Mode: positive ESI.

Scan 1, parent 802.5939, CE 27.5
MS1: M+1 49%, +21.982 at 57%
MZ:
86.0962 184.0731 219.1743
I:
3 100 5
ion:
- - [C15H23O+]
Call: Probably PC 36:2;O, C44H84NO9P, as [M+H]+. tR 726 s.

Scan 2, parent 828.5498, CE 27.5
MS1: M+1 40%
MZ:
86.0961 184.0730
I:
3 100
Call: Probably PC 40:9, C48H78NO8P, as [M+H]+. tR 751 s.

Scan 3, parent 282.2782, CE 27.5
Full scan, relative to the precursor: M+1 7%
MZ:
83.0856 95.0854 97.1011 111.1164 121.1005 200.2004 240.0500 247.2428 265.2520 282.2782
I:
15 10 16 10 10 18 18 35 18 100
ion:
[C6H11+] [C7H11+] [C7H13+] [C8H15+] [C9H13+] [C12H26NO+ loss of C6H10] - - [C18H33O+ loss of NH3] [precursor]
Call: The ion is C18H36NO+. tR 747 s.

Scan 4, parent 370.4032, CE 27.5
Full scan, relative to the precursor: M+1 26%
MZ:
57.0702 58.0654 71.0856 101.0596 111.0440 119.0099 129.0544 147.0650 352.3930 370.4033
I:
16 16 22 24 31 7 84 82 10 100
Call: Losses from the precursor: H2O to 352.3930. Low-mass fragments fit 147.0650 C6H11O4+, 129.0544 C6H9O3+, 111.0440 C6H7O2+, 101.0596 C5H9O2+, 71.0856 C5H11+, 58.0654 C3H8N+, 57.0702 C4H9+. tR 748 s.

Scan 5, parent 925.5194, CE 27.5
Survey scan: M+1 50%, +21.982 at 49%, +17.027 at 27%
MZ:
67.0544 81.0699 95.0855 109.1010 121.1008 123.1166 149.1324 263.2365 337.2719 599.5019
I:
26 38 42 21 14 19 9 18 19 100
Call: Low-mass fragments fit 149.1324 C11H17+, 123.1166 C9H15+, 121.1008 C9H13+, 109.1010 C8H13+, 95.0855 C7H11+, 81.0699 C6H9+, 67.0544 C5H7+. tR 684 s.

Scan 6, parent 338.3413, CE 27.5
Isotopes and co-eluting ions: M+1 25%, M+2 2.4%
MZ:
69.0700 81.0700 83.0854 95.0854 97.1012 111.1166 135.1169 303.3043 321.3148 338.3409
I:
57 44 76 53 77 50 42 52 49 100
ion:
[C5H9+] [C6H9+] [C6H11+] [C7H11+] [C7H13+] [C8H15+] [C10H15+] [C22H39+ loss of H2O + NH3] [C22H41O+ loss of NH3] [precursor]
Call: C22H44NO+; most likely C22H43NO as [M+H]+. No structure assigned. Class: Fatty Acyls. tR 709 s.

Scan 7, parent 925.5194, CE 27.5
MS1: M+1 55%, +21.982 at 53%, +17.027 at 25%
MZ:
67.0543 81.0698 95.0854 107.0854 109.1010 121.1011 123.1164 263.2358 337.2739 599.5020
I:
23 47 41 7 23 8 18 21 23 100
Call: Low-mass fragments fit 123.1164 C9H15+, 121.1011 C9H13+, 109.1010 C8H13+, 107.0854 C8H11+, 95.0854 C7H11+, 81.0698 C6H9+, 67.0543 C5H7+. tR 704 s.

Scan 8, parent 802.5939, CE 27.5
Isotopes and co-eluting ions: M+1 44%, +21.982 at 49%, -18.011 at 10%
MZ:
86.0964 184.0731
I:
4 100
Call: Probably PC 36:2;O, C44H84NO9P, as [M+H]+. tR 716 s.

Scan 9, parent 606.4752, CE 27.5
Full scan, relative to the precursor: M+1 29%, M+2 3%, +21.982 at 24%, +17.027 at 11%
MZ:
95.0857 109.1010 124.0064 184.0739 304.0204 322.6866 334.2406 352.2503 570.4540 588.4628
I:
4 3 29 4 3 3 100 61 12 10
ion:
[C7H11+] - [C2H6NO3S+] - - - [C17H36NO3S+] [C17H38NO4S+] [C33H64NO4S+ loss of 2 H2O] [C33H66NO5S+ loss of H2O]
Call: C33H68NO6S+; most likely C33H67NO6S as [M+H]+. No structure assigned. Class: Fatty Acyls. tR 718 s.
Structure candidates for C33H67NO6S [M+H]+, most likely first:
- CC(C)CCCCCCCCCCCC(O)C(=O)NC(CS(=O)(=O)O)C(O)CCCCCCCCCCCC(C)C (in silico) (0.07)
- CCCCCCCCCCCCCCC(O)C(=O)NC(CS(=O)(=O)O)C(O)CCCCCCCCCCCCCC (0.04)
- not listed (0.89)

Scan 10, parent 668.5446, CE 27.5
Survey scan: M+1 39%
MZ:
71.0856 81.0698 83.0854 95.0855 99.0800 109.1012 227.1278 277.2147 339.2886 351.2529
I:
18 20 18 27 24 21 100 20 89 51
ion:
[C5H11+] [C6H9+] [C6H11+] [C7H11+] [C6H11O+] [C8H13+] [C12H19O4+] - [C21H39O3+] [C21H35O4+]
Call: Ion formula probably C39H74NO7+. tR 745 s.

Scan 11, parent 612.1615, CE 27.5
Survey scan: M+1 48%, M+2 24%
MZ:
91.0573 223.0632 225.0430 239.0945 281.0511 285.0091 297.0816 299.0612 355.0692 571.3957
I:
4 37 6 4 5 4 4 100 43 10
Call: Reads as siloxane background ion. tR 755 s.

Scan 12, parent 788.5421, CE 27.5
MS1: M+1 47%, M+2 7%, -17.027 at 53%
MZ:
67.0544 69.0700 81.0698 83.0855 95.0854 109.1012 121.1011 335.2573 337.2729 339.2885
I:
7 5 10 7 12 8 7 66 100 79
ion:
[C5H7+] [C5H9+] [C6H9+] [C6H11+] [C7H11+] [C8H13+] [C9H13+] [C21H35O3+] [C21H37O3+] [C21H39O3+]
Call: C42H79NO10P+; most likely C42H75O10P as [M+NH4]+. No structure assigned. Class: Glycerophospholipids. tR 754 s.

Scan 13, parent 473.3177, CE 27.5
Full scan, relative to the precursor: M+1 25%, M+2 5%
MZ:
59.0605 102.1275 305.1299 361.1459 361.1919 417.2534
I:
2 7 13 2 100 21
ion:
- - [C17H22O3P+] - [C21H30O3P+] [C25H38O3P+ loss of C4H8]
Call: Ion formula probably C29H46O3P+. Class: Benzene and substituted derivatives. tR 685 s.
Structure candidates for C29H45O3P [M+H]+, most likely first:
- CC(C)(C)c1ccc(OP(C)(=O)Oc2ccc(C(C)(C)C)cc2C(C)(C)C)c(C(C)(C)C)c1 (0.30)
- bis(2,4-ditert-butylphenyl) methyl phosphite, COP(Oc1ccc(C(C)(C)C)cc1C(C)(C)C)Oc1ccc(C(C)(C)C)cc1C(C)(C)C (0.11)
- Cc1cc(C(C)(C)C)c(OP(O)Oc2ccc(C(C)(C)C)cc2C(C)(C)C)c(C(C)(C)C)c1 (0.04)
- Cc1cc(C(C)(C)C)cc(C(C)(C)C)c1OP(O)Oc1ccc(C(C)(C)C)cc1C(C)(C)C (0.03)
- not listed (0.52)

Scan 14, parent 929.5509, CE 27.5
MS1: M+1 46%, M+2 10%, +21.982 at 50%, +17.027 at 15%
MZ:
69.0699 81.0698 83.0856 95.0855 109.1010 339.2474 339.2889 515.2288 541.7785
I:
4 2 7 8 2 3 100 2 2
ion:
- - [C6H11+] [C7H11+] - - [C21H39O3+] - -
Call: Ion formula probably C45H87O15P2+. tR 713 s.
Structure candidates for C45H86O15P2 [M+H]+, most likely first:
- CCCCCCCCC=CCCCCCCCC(=O)OCC(O)COP(=O)(O)OCC(O)COP(=O)(O)OCC(O)COC(=O)CCCCCCCC=CCCCCCCCC (0.20)
- not listed (0.80)

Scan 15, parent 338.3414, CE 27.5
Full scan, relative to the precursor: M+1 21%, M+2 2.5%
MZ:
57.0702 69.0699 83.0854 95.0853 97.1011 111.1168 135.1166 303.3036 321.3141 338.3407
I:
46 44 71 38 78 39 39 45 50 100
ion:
[C4H9+] [C5H9+] [C6H11+] [C7H11+] [C7H13+] [C8H15+] [C10H15+] [C22H39+ loss of H2O + NH3] [C22H41O+ loss of NH3] [precursor]
Call: C22H44NO+; most likely C22H43NO as [M+H]+. No structure assigned. tR 678 s.

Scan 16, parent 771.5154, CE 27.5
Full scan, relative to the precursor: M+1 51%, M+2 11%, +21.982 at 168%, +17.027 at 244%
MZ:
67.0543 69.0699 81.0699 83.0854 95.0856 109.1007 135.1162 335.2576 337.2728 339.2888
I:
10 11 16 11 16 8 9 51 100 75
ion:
[C5H7+] [C5H9+] [C6H9+] [C6H11+] [C7H11+] [C8H13+] [C10H15+] [C21H35O3+] [C21H37O3+] [C21H39O3+]
Call: C42H76O10P+; most likely C42H75O10P as [M+H]+. No structure assigned. Class: Glycerophospholipids. tR 755 s.

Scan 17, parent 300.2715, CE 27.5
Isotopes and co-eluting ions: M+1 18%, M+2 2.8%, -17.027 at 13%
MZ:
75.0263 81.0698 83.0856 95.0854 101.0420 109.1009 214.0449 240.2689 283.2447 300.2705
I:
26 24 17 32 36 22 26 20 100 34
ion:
[C3H7S+] [C6H9+] [C6H11+] [C7H11+] [C5H9S+] [C8H13+] - [C16H34N+ loss of C2H4S] [C18H35S+ loss of NH3] [precursor]
Call: C18H38NS+; most likely C18H37NS as [M+H]+. No structure assigned. tR 728 s.

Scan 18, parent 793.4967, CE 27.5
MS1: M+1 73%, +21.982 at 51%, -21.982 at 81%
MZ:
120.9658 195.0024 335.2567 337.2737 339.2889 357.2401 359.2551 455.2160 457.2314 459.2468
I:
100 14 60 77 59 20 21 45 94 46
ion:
- [C3H9NaO6P+] [C21H35O3+] [C21H37O3+] [C21H39O3+] - [C21H36NaO3+] [C21H37NaO7P+] [C21H39NaO7P+] [C21H41NaO7P+]
Call: Ion formula probably C42H75NaO10P+. tR 754 s.

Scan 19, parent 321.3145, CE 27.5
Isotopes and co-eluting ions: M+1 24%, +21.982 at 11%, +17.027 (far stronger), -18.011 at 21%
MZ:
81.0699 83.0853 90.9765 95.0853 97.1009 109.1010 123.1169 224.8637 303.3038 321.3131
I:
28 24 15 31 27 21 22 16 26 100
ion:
[C6H9+] [C6H11+] - [C7H11+] [C7H13+] [C8H13+] [C9H15+] - [C22H39+ loss of H2O] [precursor]
Call: Ion formula probably C22H41O+. tR 744 s.

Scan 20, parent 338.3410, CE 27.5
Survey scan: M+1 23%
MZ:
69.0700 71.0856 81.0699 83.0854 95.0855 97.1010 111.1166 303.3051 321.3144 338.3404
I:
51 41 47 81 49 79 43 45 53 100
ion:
[C5H9+] [C5H11+] [C6H9+] [C6H11+] [C7H11+] [C7H13+] [C8H15+] [C22H39+ loss of H2O + NH3] [C22H41O+ loss of NH3] [precursor]
Call: C22H44NO+; most likely C22H43NO as [M+H]+. No structure assigned. Class: Fatty Acyls. tR 720 s.

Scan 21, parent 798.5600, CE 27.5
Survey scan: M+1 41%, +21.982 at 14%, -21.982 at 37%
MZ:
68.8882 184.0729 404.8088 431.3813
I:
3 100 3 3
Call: Ion formula probably C44H81NO9P+. tR 750 s.

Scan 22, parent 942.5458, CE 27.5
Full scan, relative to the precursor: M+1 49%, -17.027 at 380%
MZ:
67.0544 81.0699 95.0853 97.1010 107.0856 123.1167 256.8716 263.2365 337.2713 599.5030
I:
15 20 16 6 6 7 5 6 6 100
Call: Low-mass fragments fit 123.1167 C9H15+, 107.0856 C8H11+, 97.1010 C7H13+, 95.0853 C7H11+, 81.0699 C6H9+, 67.0544 C5H7+. tR 686 s.

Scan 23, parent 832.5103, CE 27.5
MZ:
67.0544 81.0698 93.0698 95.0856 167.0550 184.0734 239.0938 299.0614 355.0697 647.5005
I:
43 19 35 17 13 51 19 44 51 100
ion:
[C5H7+] [C6H9+] [C7H9+] [C7H11+] [C5H11O6+] - [C15H13NO2+•] - - -
Call: The ion is C46H75NO10P+. Class: Glycerophospholipids. The spectrum may be mixed. tR 741 s.

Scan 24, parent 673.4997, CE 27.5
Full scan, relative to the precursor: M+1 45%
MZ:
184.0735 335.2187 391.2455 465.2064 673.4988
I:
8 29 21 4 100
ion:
- [C18H32NaO4+] [C21H36NaO5+] - [precursor]
Call: Ion formula probably C39H70NaO7+. tR 742 s.

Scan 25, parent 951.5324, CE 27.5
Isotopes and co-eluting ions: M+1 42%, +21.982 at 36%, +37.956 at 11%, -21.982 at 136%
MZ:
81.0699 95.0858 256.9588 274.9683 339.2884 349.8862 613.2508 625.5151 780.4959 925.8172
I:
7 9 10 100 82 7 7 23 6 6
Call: Low-mass fragments fit 95.0858 C7H11+, 81.0699 C6H9+. tR 717 s.

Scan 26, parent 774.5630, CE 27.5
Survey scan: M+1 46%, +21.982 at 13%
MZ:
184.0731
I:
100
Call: C42H81NO9P+; most likely C42H80NO9P as [M+H]+. No structure assigned. tR 724 s.

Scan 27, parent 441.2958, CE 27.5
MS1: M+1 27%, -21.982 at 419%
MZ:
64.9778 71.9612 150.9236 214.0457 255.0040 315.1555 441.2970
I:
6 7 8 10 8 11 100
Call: Ion formula probably C26H42NaO4+. tR 753 s.

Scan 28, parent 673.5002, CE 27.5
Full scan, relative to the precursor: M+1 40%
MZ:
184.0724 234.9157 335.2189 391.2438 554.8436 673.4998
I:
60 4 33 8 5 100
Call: Candidate ion formulas, none certain: C39H70NaO7+, score 0.37. tR 721 s.

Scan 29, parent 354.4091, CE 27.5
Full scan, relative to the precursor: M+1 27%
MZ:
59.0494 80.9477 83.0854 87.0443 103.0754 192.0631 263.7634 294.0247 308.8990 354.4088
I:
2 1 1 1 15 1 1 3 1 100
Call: Low-mass fragments fit 103.0754 C5H11O2+, 87.0443 C4H7O2+, 59.0494 C3H7O+. tR 675 s.

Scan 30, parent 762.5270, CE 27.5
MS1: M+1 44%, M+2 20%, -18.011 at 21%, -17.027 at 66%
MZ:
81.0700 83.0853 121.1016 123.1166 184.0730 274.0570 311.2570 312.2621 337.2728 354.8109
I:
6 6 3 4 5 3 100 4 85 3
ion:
[C6H9+] [C6H11+] - - - - [C19H35O3+] - [C21H37O3+] -
Call: Ion formula probably C40H77NO10P+. tR 719 s.

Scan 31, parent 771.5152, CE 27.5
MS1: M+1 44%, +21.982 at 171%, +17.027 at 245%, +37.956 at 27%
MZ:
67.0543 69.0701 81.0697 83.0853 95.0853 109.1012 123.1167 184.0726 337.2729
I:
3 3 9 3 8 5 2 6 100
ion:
- - [C6H9+] - [C7H11+] [C8H13+] - - [C21H37O3+]
Call: C42H76O10P+; most likely C42H75O10P as [M+H]+. No structure assigned. Class: Glycerophospholipids. tR 733 s.

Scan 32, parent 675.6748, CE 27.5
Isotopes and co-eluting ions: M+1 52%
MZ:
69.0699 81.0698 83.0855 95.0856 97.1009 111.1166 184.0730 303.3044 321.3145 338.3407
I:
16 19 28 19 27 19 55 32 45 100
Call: Possibly a dimer of the ion at 338.3407. Low-mass fragments fit 111.1166 C8H15+, 97.1009 C7H13+, 95.0856 C7H11+, 83.0855 C6H11+, 81.0698 C6H9+, 69.0699 C5H9+. tR 743 s.

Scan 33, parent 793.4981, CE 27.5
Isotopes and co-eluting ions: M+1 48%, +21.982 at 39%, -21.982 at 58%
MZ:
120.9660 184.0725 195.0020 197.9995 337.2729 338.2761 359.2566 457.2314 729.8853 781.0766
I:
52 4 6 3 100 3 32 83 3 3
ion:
- - [C3H9NaO6P+] - [C21H37O3+] - [C23H35O3+] [C21H39NaO7P+] - -
Call: C42H75NaO10P+; most likely C42H75O10P as [M+Na]+. No structure assigned. tR 733 s.

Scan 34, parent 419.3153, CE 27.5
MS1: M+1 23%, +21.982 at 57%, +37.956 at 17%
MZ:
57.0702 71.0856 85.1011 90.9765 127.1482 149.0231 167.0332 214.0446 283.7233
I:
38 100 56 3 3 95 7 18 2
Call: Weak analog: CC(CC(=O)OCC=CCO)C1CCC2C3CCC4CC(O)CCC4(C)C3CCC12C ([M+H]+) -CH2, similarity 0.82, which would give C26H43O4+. Candidate ion formulas, none certain: C26H43O4+, score 0.85. Top candidate: [M+H]+ of C26H42O4. If C26H43O4+: main product ions: 167.0332 C8H7O4+, 149.0231 C8H5O3+, 85.1011 C6H13+, 71.0856 C5H11+, 57.0702 C4H9+. tR 704 s.

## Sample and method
MS platform: Thermo Q Exactive Orbitrap
Method: positive mode
Run type: pooled QC
This injection: sample source: Heart; treatment: Control Diet; material: Heart; chromatography: Reversed phase; Imtakt Cadenza CD-C18 (150 x 2.1mm, 3um)
Title: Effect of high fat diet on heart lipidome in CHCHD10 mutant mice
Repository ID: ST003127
